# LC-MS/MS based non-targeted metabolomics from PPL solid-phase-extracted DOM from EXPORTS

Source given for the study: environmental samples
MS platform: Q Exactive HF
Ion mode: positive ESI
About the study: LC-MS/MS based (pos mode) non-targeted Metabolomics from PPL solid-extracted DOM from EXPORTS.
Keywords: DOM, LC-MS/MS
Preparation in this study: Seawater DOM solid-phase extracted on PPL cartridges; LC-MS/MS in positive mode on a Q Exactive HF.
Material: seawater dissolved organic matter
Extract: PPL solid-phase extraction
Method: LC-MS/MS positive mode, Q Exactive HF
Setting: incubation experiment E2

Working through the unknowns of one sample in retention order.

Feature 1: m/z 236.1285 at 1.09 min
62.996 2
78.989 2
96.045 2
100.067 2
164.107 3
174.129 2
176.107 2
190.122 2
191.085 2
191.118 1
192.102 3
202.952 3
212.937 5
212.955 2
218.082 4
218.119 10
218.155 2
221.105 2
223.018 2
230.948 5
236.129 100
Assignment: Tentative composition C13H18NO3+.

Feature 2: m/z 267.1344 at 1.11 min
67.060 3
70.066 3 C4H8N+
86.898 3
109.066 3 C7H9O+
147.081 5 C10H11O+
150.092 3 C9H12NO+
164.070 3 C9H10NO2+
178.086 7 C10H12NO2+ (C3H7NO2 lost)
179.083 6 C9H11N2O2+ (C4H8O2 lost)
193.051 4 C10H9O4+ (C3H10N2 lost)
205.097 8 C11H13N2O2+ (C2H6O2 lost)
206.082 4 C11H12NO3+ (C2H7NO lost)
208.098 4 C11H14NO3+ (C2H5NO lost)
221.092 3 C11H13N2O3+ (C2H6O lost)
221.130 4 C12H17N2O2+ (CH2O2 lost)
231.113 7 C13H15N2O2+ (2 H2O lost)
249.088 10
249.124 24 C13H17N2O3+ (H2O lost)
250.107 3
267.135 100 C13H19N2O4+ (precursor)
Assignment: Ion C13H19N2O4+, likely [M+H]+ of C13H18N2O4; structure open.
Chance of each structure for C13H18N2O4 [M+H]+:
  COc1cc(OC)nc(C2CCCCC2C(=O)O)n1: 0.14
  not listed: 0.86

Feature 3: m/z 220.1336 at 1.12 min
58.947 1
60.045 2 C2H6NO+
84.045 4 C4H6NO+
84.960 2
88.076 4 C4H10NO+
110.061 2 C6H8NO+
111.045 2 C6H7O2+
126.055 4 C6H8NO2+ (C7H10 lost)
128.071 5 C6H10NO2+ (C7H8 lost)
146.080 1
147.105 2 C10H13N+•
170.081 3
174.091 2
174.128 2 C12H16N+ (CH2O2 lost)
188.092 2
202.122 5 C13H16NO+ (H2O lost)
203.081 4
220.133 100 C13H18NO2+ (precursor)
Assignment: Ion C13H18NO2+, likely [M+H]+ of C13H17NO2; structure open.

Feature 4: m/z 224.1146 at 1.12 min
110.097 8 C7H12N+
122.096 3
128.019 8
136.076 4
150.092 4
162.091 4
164.071 4
164.107 2
178.086 8
190.987 4
192.964 3
200.923 7
206.081 12 C9H10N4O2+•
206.099 3
206.118 6
206.153 2
208.083 3
209.091 90 C8H11N5O2+•
209.114 4
218.934 8
218.984 4
224.114 100 C9H14N5O2+ (precursor)
Assignment: Ion C9H14N5O2+, likely [M+H]+ of C9H13N5O2; structure open.
Chance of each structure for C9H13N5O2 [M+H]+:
  8-(dimethylamino)-3,7-dimethylpurine-2,6-dione, CN(C)c1nc2c(c(=O)[nH]c(=O)n2C)n1C: 0.12
  8-(dimethylamino)-1,3-dimethyl-7H-purine-2,6-dione, CN(C)c1nc2c([nH]1)c(=O)n(C)c(=O)n2C: 0.07
  CN(C)c1nc2[nH]c(=O)n(C)c(=O)c2n1C (in silico): 0.03
  not listed: 0.78

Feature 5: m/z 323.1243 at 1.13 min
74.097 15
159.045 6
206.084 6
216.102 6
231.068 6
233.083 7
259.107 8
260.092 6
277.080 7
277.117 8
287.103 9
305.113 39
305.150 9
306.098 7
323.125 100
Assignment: Ion formula C15H19N2O6+; adduct and structure open.

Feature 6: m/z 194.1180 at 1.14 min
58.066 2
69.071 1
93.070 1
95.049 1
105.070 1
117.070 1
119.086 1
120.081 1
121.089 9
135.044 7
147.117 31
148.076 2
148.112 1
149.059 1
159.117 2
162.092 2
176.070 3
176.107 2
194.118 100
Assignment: Ion formula C11H16NO2+; adduct and structure open.

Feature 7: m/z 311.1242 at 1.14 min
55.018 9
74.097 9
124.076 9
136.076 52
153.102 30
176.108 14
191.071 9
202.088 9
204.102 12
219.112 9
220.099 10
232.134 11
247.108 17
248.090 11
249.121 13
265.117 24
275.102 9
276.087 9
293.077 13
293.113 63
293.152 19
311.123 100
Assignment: Ion C14H19N2O6+, likely [M+H]+ of C14H18N2O6; structure open.

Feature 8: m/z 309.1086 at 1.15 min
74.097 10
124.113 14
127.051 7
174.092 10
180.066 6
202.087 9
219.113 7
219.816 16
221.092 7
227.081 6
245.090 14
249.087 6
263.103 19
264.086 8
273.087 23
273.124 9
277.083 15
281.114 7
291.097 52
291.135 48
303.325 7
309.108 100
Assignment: Ion C14H17N2O6+, likely [M+H]+ of C14H16N2O6; structure open.
